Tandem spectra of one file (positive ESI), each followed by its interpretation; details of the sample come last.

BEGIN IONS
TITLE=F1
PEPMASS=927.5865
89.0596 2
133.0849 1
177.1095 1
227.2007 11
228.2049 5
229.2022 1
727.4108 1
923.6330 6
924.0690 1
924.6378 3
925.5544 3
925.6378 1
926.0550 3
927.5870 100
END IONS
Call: Best ion formula, uncertain: C44H88NaO18+. A better scan would help confirm this. Elutes at 6.1 min.

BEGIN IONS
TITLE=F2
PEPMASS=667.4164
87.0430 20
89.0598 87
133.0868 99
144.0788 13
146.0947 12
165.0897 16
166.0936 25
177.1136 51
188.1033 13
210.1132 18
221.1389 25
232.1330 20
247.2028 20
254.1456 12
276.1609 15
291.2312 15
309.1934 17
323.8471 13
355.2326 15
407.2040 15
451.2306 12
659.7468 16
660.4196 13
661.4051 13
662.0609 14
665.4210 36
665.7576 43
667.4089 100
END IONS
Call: Low-mass fragments fit 89.0598 C4H9O2+. Formula: undetermined. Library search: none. Elutes at 6.1 min.

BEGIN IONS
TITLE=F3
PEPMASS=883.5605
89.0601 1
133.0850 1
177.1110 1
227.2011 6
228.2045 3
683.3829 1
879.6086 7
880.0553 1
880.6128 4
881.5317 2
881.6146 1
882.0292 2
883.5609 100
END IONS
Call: Best ion formula, uncertain: C42H84NaO17+. Elutes at 6.1 min.

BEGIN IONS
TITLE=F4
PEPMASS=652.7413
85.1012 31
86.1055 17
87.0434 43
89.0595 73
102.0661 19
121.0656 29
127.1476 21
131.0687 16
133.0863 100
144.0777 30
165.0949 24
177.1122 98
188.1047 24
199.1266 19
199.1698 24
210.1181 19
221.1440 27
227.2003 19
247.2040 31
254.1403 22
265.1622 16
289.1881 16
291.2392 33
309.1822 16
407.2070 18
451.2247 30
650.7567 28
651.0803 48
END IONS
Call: Low-mass fragments fit 127.1476 C9H19+, 121.0656 C8H9O+, 89.0595 C4H9O2+, 87.0434 C4H7O2+, 85.1012 C6H13+. Formula: undetermined. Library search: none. Elutes at 6.0 min.

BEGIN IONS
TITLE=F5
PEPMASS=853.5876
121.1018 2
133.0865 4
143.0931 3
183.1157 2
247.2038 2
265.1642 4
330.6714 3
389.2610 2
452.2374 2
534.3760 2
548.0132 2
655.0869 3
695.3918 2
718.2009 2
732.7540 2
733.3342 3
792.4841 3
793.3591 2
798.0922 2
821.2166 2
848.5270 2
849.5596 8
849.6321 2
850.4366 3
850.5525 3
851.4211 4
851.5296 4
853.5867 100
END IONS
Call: Best ion formula, uncertain: C42H86NaO15+. This ion alone may not settle the call. Elutes at 6.0 min.

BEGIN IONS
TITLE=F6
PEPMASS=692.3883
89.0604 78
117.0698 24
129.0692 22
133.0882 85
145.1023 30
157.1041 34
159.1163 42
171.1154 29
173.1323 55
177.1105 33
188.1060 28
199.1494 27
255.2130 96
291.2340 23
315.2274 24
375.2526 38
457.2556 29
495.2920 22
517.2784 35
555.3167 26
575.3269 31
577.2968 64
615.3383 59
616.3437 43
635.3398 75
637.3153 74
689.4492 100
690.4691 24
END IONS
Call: Best ion formula, uncertain: C33H58NO14+. A better scan would help confirm this. Elutes at 6.0 min.

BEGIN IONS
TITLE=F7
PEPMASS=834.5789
89.0597 7 C4H9O2+
133.0864 11
177.1132 3
227.2013 100 C14H27O2+
228.2047 15
271.2285 2
817.5480 3
834.5782 48 precursor
END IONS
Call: [M+NH4]+ of C40H80O16; probably CCCCCCCCCCCC(=O)OCCOCCOCCOCCOCCOCCOCCOCCOCCOCCOCCOCCOCCOCCO or a near isomer. Class: Fatty Acyls. (p = 0.76). Elutes at 6.1 min.
Structure candidates for C40H80O16 [M+NH4]+, most likely first: CCCCCCCCCCCC(=O)OCCOCCOCCOCCOCCOCCOCCOCCOCCOCCOCCOCCOCCOCCO, p=76%; not listed, p=24%

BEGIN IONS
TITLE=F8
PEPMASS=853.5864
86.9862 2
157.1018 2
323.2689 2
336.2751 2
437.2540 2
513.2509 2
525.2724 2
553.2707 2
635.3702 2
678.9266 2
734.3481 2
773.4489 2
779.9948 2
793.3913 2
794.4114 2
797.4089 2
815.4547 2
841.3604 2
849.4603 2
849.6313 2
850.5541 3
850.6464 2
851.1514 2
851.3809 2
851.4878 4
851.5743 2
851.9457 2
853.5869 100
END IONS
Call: Best ion formula, uncertain: C42H86NaO15+. This ion alone may not settle the call. Elutes at 6.0 min.

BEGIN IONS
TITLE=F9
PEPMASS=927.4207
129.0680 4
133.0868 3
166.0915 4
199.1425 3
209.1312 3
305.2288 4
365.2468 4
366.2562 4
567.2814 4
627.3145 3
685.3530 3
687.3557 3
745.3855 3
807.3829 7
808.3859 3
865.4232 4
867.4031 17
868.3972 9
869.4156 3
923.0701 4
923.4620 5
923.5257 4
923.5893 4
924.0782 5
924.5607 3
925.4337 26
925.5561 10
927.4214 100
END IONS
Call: Precursor loses C2H4O2 to 867.4031. Formula: undetermined. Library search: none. Elutes at 6.0 min.

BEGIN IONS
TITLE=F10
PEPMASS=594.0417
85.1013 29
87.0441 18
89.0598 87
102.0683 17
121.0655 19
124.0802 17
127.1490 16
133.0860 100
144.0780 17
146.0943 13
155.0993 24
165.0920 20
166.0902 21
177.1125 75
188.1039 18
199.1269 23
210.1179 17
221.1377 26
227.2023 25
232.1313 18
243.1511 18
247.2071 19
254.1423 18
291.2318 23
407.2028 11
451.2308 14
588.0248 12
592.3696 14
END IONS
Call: Low-mass fragments fit 165.0920 C10H13O2+, 127.1490 C9H19+, 121.0655 C8H9O+, 89.0598 C4H9O2+, 87.0441 C4H7O2+, 85.1013 C6H13+. Formula: undetermined. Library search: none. Elutes at 6.1 min.

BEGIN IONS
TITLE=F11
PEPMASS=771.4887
85.1012 4
87.0439 8 C4H7O2+
89.0599 23 C4H9O2+
102.0680 3
121.0648 4
131.0711 3
133.0865 29
155.0990 4
165.0905 4 C10H13O2+
175.0973 5 C8H15O4+
177.1125 21 C8H17O4+
199.1250 5
221.1392 11 C10H21O5+
227.2015 100 C14H27O2+
228.2050 11
243.1523 6
247.2065 7 C17H27O+
265.1656 8 C12H25O6+
287.1765 3
291.2335 7 C19H31O2+
309.1932 4
335.2586 4
353.2166 3
359.2824 4
760.9800 3
768.9840 41
769.4860 34
769.9876 16
END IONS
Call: Best ion formula, uncertain: C39H72NaO13+. A better scan would help confirm this. (p = 0.59). Elutes at 6.1 min.
Structure candidates for C39H72O13 [M+Na]+, most likely first: CCCCCCCCCc1ccc(OCCOCCOCCOCCOCCOCCOCCOCCOCCOCCOCCOCCO)cc1, p=26%; CCCCCCC(C)(C)c1ccc(OCCOCCOCCOCCOCCOCCOCCOCCOCCOCCOCCOCCO)cc1, p=5%; not listed, p=69%

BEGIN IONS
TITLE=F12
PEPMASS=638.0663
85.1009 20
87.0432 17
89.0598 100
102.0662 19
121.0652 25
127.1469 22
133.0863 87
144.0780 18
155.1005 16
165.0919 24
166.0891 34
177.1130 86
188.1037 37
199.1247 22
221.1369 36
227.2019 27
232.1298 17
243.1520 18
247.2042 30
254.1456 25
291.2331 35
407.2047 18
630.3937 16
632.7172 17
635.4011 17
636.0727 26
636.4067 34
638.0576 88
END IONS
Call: Low-mass fragments fit 165.0919 C10H13O2+, 121.0652 C8H9O+, 89.0598 C4H9O2+, 87.0432 C4H7O2+, 85.1009 C6H13+. Formula: undetermined. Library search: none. Elutes at 6.1 min.

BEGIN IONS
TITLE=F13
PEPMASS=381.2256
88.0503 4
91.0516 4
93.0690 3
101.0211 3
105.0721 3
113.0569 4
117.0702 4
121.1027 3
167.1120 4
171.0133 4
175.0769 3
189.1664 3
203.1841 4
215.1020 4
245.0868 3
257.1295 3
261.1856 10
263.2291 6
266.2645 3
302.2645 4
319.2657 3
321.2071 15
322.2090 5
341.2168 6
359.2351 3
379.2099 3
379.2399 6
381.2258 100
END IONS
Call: Best ion formula, uncertain: C19H34NaO6+. A better scan would help confirm this. Elutes at 6.0 min.

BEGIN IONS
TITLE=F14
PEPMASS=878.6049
89.0603 9 C4H9O2+
133.0862 11
177.1127 4
227.2013 100 C14H27O2+
228.2047 15
817.5517 2
861.5773 3
878.6049 51 precursor
END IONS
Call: [M+NH4]+ of C42H84O17; probably CCCCCCCCCCCC(=O)OCCOCCOCCOCCOCCOCCOCCOCCOCCOCCOCCOCCOCCOCCOCCO or a near isomer. Class: Fatty Acyls. (p = 0.76). Elutes at 6.1 min.
Structure candidates for C42H84O17 [M+NH4]+, most likely first: CCCCCCCCCCCC(=O)OCCOCCOCCOCCOCCOCCOCCOCCOCCOCCOCCOCCOCCOCCOCCO, p=76%; not listed, p=24%

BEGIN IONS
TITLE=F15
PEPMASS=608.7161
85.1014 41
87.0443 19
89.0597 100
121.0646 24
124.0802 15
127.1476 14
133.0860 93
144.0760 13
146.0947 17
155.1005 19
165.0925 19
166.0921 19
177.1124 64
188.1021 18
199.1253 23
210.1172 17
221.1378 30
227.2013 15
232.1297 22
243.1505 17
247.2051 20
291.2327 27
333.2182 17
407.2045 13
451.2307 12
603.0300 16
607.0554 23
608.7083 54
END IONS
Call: Low-mass fragments fit 144.0760 C5H10N3O2+, 127.1476 C9H19+, 89.0597 C4H9O2+, 87.0443 C4H7O2+, 85.1014 C6H13+. Formula: undetermined. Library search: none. Elutes at 6.1 min.

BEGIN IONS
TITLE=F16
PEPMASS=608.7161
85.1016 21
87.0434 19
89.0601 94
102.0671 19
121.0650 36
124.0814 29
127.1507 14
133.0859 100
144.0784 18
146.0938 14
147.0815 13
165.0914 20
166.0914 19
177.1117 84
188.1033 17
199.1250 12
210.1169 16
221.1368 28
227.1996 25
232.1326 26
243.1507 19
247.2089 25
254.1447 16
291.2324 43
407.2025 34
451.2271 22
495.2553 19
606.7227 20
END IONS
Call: Low-mass fragments fit 89.0601 C4H9O2+, 87.0434 C4H7O2+, 85.1016 C6H13+. Formula: undetermined. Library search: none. Elutes at 6.1 min.

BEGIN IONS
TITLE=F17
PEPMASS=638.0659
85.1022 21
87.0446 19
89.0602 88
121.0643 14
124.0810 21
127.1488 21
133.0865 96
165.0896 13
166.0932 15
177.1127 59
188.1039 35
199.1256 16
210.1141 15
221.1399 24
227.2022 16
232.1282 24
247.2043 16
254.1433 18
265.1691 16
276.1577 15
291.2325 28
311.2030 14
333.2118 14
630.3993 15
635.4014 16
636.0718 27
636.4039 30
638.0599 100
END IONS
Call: Low-mass fragments fit 127.1488 C9H19+, 89.0602 C4H9O2+, 87.0446 C4H7O2+, 85.1022 C6H13+. Formula: undetermined. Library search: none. Elutes at 6.1 min.

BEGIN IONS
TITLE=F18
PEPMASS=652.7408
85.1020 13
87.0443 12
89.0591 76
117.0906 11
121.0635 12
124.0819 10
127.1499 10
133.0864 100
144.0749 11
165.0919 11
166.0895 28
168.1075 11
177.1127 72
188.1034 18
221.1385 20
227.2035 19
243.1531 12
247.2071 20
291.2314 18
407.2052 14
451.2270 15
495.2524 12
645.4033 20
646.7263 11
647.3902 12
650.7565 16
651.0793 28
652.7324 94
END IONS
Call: Low-mass fragments fit 89.0591 C4H9O2+, 87.0443 C4H7O2+, 85.1020 C6H13+. Formula: undetermined. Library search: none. Elutes at 6.1 min.

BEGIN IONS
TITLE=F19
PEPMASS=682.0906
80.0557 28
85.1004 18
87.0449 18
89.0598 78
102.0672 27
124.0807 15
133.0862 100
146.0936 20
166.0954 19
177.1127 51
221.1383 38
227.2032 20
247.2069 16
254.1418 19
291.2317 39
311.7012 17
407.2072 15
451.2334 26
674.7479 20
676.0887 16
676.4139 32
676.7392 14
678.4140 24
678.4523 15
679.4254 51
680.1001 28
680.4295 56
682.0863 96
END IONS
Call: Low-mass fragments fit 89.0598 C4H9O2+, 87.0449 C4H7O2+, 85.1004 C6H13+. Formula: undetermined. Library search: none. Elutes at 6.0 min.

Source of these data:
Source: Homo sapiens
MS platform: maXis
Preparation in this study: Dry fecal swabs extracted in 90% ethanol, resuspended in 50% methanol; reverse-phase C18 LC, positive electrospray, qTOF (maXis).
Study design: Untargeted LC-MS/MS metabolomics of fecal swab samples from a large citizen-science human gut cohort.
Material: feces
Extract: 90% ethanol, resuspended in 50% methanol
Clinical group: unhealthy (not otherwise specified)
Data set: AmericanGut3K dataset
Accession: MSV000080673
